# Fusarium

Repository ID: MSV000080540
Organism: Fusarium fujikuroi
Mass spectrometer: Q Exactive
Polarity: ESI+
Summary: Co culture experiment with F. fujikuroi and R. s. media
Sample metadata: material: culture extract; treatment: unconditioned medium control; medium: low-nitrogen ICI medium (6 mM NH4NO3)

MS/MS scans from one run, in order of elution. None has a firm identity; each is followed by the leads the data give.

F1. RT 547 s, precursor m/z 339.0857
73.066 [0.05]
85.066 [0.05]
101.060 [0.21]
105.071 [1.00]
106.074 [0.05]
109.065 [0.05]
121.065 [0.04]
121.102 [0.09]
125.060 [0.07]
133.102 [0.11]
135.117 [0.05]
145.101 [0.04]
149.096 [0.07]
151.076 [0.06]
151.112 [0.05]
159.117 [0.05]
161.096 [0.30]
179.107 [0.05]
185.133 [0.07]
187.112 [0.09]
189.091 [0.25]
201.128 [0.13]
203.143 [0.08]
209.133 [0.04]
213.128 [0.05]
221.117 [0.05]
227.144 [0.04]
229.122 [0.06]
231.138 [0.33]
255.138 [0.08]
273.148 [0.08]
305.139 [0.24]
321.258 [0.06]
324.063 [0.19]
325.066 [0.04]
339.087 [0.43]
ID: Best ion formula, uncertain: C19H15O6+. Another ion of the same compound would help confirm this.

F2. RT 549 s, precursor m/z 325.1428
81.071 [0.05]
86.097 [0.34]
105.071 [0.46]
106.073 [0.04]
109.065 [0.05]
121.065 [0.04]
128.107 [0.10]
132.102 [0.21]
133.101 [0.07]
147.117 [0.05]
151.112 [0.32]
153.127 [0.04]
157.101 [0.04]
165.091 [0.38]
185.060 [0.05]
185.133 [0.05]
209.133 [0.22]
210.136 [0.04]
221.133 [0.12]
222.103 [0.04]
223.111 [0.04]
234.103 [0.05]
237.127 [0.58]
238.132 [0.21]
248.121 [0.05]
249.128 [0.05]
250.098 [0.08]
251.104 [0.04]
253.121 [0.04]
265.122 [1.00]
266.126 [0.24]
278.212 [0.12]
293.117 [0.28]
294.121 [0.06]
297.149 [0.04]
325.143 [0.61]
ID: Precursor loses CH4O to 293.117, C2H4O2 to 265.122. Fragments with one fitting formula: 133.101 C10H13+, 109.065 C7H9O+, 105.071 C8H9+, 86.097 C5H12N+.

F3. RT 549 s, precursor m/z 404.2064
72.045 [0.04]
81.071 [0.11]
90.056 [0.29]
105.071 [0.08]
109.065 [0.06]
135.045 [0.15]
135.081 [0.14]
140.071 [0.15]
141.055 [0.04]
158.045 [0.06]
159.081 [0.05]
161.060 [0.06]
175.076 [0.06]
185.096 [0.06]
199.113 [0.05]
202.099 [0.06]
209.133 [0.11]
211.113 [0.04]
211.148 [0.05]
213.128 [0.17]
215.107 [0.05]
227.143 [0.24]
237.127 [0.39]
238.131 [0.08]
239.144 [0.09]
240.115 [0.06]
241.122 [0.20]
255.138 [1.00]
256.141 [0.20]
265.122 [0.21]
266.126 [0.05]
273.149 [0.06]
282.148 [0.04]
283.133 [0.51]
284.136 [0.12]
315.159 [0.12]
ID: Ion C22H30NO6+, likely [M+H]+ of C22H29NO6; structure open. Estimated probability 0.85.

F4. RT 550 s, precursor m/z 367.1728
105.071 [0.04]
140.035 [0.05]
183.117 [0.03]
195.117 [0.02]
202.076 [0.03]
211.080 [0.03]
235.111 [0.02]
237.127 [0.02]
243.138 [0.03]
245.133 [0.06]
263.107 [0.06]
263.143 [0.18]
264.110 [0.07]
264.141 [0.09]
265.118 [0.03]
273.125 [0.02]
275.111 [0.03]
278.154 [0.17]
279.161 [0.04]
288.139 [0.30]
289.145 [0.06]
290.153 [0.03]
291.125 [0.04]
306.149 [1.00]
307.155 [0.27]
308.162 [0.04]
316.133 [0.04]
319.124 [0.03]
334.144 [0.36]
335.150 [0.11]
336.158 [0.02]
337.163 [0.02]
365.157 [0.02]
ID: Best ion formula, uncertain: C22H24NO4+. The selected precursor is its M+1 isotope peak. Estimated probability 0.70.

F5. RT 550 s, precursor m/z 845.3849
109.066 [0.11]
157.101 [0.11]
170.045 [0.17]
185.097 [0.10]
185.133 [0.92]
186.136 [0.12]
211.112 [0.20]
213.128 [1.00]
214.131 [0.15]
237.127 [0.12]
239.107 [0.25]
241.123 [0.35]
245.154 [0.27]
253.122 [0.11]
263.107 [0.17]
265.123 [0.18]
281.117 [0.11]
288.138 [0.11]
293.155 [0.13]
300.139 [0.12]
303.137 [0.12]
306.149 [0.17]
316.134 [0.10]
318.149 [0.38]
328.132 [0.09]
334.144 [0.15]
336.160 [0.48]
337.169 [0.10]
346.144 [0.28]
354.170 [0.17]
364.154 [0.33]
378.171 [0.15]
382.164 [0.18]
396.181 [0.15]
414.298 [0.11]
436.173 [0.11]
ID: Fragments with one fitting formula: 157.101 C12H13+, 109.066 C7H9O+.

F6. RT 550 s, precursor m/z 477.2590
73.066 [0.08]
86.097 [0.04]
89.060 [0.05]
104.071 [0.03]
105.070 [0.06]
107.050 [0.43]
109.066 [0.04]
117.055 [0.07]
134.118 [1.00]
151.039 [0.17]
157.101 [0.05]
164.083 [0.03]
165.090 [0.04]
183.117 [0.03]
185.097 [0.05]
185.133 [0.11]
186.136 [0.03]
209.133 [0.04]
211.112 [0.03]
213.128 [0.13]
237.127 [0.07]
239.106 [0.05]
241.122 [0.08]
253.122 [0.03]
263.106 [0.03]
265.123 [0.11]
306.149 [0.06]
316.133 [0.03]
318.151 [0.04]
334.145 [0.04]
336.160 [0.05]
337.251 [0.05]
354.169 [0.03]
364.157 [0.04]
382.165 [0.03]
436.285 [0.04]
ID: Best ion formula, uncertain: C28H38NaO5+. Another ion of the same compound would help confirm this. Some main peaks are unassigned, so the spectrum may be mixed.

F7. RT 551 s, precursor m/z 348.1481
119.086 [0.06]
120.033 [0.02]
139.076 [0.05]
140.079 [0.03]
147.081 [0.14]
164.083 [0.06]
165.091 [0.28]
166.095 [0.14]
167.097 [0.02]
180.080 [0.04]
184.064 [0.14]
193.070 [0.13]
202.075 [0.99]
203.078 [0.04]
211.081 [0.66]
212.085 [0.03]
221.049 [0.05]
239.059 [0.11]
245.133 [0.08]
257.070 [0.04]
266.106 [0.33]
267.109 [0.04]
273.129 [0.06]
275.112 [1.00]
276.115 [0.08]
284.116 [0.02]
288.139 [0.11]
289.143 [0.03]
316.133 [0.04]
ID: Fragments with one fitting formula: 119.086 C9H11+.

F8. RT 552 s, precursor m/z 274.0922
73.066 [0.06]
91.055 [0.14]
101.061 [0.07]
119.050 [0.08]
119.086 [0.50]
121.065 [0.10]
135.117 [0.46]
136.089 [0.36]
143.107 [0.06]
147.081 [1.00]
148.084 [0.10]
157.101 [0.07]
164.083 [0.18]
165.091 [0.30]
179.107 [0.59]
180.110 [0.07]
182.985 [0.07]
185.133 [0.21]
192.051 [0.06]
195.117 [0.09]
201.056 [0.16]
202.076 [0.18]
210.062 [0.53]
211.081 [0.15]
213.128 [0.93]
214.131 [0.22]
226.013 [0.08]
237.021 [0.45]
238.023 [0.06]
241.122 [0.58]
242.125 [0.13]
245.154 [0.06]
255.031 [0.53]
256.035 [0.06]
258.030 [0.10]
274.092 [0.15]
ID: Fragments with one fitting formula: 101.061 C5H9O2+, 91.055 C7H7+, 73.066 C4H9O+.

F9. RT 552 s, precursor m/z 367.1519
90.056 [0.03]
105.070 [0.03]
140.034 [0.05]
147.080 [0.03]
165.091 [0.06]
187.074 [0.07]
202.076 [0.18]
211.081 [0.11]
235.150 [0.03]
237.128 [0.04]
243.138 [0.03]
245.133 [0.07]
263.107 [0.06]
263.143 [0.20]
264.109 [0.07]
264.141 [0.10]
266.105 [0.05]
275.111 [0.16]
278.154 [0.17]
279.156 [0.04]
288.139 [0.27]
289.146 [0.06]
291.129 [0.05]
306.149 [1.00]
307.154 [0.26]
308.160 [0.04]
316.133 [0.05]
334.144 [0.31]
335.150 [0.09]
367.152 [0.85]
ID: Best ion formula, uncertain: C20H24NaO5+. This scan alone may not settle the call.

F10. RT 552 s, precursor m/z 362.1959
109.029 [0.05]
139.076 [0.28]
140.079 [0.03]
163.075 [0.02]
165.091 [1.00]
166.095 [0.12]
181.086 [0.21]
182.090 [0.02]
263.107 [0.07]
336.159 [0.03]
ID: Ion C20H28NO5+, likely [M+NH4]+ of C20H24O5; structure open. Estimated probability 0.90.

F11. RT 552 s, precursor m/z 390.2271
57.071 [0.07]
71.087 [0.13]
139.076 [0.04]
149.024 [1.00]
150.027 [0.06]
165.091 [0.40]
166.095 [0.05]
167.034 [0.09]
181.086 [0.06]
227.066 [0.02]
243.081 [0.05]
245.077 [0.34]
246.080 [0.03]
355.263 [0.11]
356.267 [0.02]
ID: Fragments with one fitting formula: 71.087 C5H11+, 57.071 C4H9+.

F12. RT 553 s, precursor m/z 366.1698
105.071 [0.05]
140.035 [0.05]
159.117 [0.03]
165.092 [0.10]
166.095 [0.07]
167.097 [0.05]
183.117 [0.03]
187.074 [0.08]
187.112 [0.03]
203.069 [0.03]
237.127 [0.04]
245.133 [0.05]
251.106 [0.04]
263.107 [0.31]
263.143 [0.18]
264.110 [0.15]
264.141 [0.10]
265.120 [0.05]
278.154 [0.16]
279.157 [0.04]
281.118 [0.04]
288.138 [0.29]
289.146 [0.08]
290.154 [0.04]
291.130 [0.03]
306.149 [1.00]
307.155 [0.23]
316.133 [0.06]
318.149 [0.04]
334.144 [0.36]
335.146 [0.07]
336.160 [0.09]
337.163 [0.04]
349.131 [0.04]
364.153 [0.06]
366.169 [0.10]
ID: Precursor loses CH4O to 334.144, C2H4O2 to 306.149. Fragments: 334.144 C21H20NO3+, 306.149 C20H20NO2+, 263.107 C18H15O2+. Best ion formula, uncertain: C22H24NO4+. Estimated probability 0.79.

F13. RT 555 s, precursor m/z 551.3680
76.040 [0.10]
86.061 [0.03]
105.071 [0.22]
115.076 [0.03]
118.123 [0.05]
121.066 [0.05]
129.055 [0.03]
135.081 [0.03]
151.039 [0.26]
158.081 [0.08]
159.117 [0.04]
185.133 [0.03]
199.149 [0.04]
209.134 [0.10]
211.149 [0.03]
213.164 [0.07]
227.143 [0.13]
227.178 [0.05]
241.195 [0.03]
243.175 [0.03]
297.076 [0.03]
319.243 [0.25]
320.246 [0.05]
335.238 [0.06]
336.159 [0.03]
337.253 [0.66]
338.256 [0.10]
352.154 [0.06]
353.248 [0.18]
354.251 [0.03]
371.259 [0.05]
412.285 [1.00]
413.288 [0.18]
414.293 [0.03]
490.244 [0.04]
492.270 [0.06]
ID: Peaks explained: 227.143 C16H19O+, 151.039 C8H7O3+, 105.071 C8H9+. Ion C30H51N2O7+, likely [M+H]+ of C30H50N2O7; structure open. Estimated probability 0.71.
Candidates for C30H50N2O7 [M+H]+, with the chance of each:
CC(CCC(=O)NCC(=O)O)C1CCC2C3C(O)CC4CC(O)CCC4(C)C3CC(NC(C)(C)C(=O)O)C12C (12%)
CC(C)NC(=O)OC1CCC2(C)C(C1)CC(O)C1C2CC(O)C2(C)C(C(C)CCC(=O)NCC(=O)O)CCC12 (3%)
something else (85%)

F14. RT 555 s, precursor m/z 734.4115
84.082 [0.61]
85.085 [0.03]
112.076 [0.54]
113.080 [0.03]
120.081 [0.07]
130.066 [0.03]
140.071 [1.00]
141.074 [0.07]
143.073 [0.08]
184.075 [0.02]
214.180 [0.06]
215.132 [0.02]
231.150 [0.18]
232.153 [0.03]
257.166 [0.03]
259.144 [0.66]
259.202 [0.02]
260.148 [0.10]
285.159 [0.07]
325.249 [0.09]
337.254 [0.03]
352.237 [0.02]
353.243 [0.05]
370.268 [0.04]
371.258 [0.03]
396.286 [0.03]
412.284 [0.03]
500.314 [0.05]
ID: Best ion formula, uncertain: C40H56N5O8+. Estimated probability 0.65.

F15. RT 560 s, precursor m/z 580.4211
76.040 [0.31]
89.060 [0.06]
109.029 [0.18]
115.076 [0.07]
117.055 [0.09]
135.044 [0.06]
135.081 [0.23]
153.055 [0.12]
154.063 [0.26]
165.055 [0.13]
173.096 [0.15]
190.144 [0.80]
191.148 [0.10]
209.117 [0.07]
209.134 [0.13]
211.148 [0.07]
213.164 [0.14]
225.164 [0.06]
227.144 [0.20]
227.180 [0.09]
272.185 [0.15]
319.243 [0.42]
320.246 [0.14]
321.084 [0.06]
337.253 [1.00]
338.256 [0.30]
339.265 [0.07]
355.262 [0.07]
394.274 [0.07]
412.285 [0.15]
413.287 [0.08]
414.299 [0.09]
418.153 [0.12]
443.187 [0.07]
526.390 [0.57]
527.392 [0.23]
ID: Precursor loses 3 H2O to 526.390. Assigned ions: 526.390 C33H52NO4+, 190.144 C9H20NO3+, 76.040 C2H6NO2+. Best ion formula, uncertain: C33H58NO7+. Class: Steroids and steroid derivatives. Estimated probability 0.88.
